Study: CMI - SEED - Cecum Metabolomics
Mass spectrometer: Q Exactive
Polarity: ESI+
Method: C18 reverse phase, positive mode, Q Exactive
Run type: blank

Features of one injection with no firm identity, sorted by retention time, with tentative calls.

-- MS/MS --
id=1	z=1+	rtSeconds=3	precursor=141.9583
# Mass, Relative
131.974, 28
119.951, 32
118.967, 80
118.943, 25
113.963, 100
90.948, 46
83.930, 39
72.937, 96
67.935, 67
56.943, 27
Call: Reads as inorganic or metal-containing ion. (p = 0.80)

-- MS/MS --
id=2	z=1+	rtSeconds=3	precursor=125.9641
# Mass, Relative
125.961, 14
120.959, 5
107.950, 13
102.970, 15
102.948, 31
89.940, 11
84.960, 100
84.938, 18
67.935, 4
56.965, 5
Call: Reads as inorganic or metal-containing ion. (p = 0.80)

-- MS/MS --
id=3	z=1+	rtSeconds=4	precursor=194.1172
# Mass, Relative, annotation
194.117, 100, C11H16NO2+ (precursor)
168.201, 1, 
168.185, 1, 
163.952, 1, 
154.134, 2, 
136.047, 2, 
135.044, 70, C8H7O2+ loss of C3H9N
107.049, 3, C7H7O+ loss of C4H9NO
102.019, 1, 
58.066, 21, C3H8N+
Call: Tentatively (4-carboxyphenyl)methyl-trimethylazanium, C[N+](C)(C)Cc1ccc(C(=O)O)cc1 (C11H16NO2, [M]+). (p = 0.58).
Ranked candidates for C11H16NO2 [M]+: 58% (4-carboxyphenyl)methyl-trimethylazanium, C[N+](C)(C)Cc1ccc(C(=O)O)cc1; 6% (3-carboxyphenyl)methyl-trimethylazanium, C[N+](C)(C)Cc1cccc(C(=O)O)c1; 36% something else

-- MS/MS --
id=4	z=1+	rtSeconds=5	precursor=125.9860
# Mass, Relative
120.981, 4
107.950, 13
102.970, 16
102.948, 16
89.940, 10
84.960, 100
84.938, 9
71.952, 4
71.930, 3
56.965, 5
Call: Reads as inorganic or metal-containing ion. (p = 0.80)

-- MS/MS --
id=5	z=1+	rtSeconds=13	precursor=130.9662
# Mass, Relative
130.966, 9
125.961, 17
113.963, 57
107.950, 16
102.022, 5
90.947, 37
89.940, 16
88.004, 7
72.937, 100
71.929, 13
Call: Reads as inorganic or metal-containing ion. (p = 0.80)

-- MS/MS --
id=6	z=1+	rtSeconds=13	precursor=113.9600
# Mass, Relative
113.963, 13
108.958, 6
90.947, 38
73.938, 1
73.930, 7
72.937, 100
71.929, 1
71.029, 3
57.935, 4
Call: Reads as inorganic or metal-containing ion. (p = 0.80)

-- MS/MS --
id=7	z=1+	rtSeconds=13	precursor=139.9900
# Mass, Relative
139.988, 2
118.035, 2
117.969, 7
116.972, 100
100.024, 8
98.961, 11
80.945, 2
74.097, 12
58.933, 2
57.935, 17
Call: Reads as inorganic or metal-containing ion. (p = 0.80)

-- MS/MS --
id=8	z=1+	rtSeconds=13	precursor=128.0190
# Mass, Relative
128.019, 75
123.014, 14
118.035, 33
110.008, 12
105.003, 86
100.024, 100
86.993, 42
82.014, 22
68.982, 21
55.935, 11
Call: Likely magnesium adduct ion: MgC3H6NO3+. (p = 0.73)

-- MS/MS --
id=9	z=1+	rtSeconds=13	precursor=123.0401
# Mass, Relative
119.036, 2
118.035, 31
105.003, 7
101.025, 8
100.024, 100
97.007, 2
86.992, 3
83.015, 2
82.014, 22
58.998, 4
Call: Likely magnesium adduct ion: MgC4H7N2O+. (p = 0.89)

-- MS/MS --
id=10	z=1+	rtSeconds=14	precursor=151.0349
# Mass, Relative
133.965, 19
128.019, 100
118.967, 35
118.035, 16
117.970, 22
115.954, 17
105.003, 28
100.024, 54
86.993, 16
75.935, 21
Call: Likely magnesium adduct ion: MgC5H7N2O2+. This scan alone may not settle the call. (p = 0.77)

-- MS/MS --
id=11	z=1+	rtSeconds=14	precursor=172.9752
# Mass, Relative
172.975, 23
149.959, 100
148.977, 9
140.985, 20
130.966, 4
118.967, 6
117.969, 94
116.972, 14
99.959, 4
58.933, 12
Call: Reads as inorganic or metal-containing ion. (p = 0.80)

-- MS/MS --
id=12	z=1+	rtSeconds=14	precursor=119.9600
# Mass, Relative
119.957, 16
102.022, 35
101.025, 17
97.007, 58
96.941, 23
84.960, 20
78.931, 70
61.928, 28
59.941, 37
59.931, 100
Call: Reads as inorganic or metal-containing ion. (p = 0.80)

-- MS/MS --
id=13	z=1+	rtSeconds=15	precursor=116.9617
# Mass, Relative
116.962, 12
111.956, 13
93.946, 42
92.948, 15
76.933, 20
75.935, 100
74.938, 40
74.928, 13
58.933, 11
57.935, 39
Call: Reads as inorganic or metal-containing ion. (p = 0.80)

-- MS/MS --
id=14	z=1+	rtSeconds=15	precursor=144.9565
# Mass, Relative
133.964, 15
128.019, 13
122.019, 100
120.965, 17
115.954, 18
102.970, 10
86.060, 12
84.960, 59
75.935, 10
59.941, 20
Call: Reads as inorganic or metal-containing ion. (p = 0.80)

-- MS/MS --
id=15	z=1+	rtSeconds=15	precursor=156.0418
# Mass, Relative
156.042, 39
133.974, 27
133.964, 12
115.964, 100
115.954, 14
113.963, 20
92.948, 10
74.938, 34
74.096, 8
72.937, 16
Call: Reads as inorganic or metal-containing ion. (p = 0.80)

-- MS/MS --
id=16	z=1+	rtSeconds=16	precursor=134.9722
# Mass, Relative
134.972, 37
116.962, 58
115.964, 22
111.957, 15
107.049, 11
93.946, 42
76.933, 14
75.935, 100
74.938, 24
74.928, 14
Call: Reads as inorganic or metal-containing ion. (p = 0.80)

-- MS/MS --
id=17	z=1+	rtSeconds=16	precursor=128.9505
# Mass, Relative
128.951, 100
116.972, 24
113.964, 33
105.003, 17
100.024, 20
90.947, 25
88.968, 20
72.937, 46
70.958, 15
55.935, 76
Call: Reads as inorganic or metal-containing ion. (p = 0.80)

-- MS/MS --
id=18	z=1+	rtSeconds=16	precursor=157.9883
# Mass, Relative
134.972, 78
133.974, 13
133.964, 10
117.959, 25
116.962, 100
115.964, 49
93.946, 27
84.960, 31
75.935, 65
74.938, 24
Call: Reads as inorganic or metal-containing ion. (p = 0.80)

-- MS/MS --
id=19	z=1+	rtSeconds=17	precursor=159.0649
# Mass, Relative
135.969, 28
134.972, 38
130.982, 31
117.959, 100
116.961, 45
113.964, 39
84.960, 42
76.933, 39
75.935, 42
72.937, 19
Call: Reads as inorganic or metal-containing ion. (p = 0.80)

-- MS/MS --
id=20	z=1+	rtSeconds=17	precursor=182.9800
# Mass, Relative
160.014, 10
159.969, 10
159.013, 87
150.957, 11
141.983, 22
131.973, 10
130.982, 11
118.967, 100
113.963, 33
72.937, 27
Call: Reads as inorganic or metal-containing ion. (p = 0.65)

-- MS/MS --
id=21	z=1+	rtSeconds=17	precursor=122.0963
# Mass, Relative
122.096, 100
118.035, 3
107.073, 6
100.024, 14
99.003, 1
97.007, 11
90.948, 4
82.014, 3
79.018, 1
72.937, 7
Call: Ion formula probably C8H12N+. This scan alone may not settle the call.

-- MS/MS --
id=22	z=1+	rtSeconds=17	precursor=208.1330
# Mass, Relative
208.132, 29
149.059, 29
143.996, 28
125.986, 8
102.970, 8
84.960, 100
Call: The ion is C12H18NO2+. This scan alone may not settle the call. Some main peaks are unassigned, so the spectrum may be mixed.

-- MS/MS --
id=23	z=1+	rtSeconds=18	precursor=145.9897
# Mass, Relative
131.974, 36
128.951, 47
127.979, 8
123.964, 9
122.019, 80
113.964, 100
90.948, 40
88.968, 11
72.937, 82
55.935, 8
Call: Reads as inorganic or metal-containing ion. (p = 0.80)

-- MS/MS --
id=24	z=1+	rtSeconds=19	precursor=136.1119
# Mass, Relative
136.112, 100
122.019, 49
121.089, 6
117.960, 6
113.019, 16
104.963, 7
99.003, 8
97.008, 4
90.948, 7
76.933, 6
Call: The ion is C9H14N+.

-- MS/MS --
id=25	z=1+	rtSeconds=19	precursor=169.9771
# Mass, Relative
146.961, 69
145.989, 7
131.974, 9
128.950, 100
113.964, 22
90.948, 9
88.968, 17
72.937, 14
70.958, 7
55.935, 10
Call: Reads as inorganic or metal-containing ion. (p = 0.80)

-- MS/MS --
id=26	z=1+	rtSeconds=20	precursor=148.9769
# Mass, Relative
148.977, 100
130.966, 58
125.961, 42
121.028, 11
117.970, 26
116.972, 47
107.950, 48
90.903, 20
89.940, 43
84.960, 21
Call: Reads as inorganic or metal-containing ion. (p = 0.80)

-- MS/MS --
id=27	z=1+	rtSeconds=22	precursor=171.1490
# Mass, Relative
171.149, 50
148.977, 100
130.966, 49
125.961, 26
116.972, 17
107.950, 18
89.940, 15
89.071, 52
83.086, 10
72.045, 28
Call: Ion formula probably C9H19N2O+. Some main peaks are unassigned, so the spectrum may be mixed.

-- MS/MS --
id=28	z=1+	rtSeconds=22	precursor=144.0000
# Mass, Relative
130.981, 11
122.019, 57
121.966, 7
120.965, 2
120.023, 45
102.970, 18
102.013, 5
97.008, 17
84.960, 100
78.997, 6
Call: Reads as inorganic or metal-containing ion. (p = 0.80)

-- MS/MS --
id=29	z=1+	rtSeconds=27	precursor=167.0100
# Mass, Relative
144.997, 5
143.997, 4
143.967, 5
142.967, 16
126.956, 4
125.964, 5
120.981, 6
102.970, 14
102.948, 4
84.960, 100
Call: Reads as inorganic or metal-containing ion. (p = 0.80)

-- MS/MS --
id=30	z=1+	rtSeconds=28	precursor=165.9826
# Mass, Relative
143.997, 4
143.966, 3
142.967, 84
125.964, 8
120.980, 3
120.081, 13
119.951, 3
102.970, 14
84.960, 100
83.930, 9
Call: Reads as inorganic or metal-containing ion. (p = 0.80)

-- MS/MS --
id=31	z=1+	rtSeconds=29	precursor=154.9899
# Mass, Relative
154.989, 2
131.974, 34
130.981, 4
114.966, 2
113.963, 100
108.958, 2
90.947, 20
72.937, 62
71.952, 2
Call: Reads as inorganic or metal-containing ion. (p = 0.80)

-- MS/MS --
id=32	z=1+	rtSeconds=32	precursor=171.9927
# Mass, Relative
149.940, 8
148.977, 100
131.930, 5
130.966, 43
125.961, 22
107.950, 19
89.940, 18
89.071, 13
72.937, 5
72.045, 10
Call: Reads as inorganic or metal-containing ion. (p = 0.80)

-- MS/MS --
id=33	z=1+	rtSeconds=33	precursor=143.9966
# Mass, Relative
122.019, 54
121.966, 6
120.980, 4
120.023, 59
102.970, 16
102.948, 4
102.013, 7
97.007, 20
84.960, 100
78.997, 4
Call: Reads as inorganic or metal-containing ion. This scan alone may not settle the call. (p = 0.78)

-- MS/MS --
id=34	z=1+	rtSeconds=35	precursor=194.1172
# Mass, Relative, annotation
194.117, 100, C11H16NO2+ (precursor)
136.047, 2, 
135.044, 68, C8H7O2+ loss of C3H9N
130.989, 5, 
129.978, 2, 
112.978, 2, 
111.968, 3, 
107.049, 2, 
71.952, 8, 
58.065, 23, C3H8N+
Call: Ion C11H16NO2+, likely [M]+ of C11H16NO2; structure open. (p = 0.80).
Ranked candidates for C11H16NO2 [M]+: 48% (4-carboxyphenyl)methyl-trimethylazanium, C[N+](C)(C)Cc1ccc(C(=O)O)cc1; 3% (3-carboxyphenyl)methyl-trimethylazanium, C[N+](C)(C)Cc1cccc(C(=O)O)c1; 49% something else
